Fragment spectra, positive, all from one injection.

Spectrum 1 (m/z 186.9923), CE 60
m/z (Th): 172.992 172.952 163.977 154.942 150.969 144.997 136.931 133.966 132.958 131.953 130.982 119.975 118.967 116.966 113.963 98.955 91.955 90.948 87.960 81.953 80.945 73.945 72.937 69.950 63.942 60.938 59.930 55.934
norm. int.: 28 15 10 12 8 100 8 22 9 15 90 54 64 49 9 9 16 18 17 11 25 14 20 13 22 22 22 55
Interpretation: Reads as inorganic or metal-containing ion. A better scan would help confirm this. The spectrum may be mixed. Observed at 888 s.

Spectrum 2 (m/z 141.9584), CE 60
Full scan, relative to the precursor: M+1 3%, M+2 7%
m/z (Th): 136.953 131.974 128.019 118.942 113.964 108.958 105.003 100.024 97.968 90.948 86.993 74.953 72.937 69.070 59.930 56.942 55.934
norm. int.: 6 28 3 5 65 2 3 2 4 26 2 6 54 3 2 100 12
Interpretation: Reads as inorganic or metal-containing ion. Observed at 888 s.

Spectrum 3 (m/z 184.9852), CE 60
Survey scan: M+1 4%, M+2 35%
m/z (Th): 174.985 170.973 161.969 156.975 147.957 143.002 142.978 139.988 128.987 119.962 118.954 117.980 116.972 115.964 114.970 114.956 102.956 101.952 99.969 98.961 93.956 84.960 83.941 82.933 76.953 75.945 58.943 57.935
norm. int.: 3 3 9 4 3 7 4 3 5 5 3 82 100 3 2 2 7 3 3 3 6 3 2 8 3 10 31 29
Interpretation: Reads as inorganic or metal-containing ion. Observed at 888 s.

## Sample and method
MS platform: Thermo Q Exactive Orbitrap
Method: positive mode
Run type: pooled QC
Sample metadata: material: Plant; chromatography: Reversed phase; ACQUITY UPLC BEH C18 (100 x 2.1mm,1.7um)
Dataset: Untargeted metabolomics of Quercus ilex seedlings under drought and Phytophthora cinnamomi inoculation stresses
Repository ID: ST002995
